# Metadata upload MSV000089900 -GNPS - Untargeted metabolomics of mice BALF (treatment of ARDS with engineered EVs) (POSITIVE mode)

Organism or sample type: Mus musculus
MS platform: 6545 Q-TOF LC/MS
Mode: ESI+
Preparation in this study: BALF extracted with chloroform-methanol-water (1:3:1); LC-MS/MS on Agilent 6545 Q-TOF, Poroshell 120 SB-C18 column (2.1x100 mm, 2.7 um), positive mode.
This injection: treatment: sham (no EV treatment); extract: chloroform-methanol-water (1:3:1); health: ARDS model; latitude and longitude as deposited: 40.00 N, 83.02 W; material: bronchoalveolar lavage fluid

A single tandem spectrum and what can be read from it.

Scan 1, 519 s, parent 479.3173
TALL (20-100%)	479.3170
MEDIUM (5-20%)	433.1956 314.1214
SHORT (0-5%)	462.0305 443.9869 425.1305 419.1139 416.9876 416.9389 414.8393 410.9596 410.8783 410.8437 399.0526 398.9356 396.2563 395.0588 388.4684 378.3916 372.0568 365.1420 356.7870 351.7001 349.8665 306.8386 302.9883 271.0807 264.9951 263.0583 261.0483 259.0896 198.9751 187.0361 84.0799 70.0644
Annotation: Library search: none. Formula: undetermined.
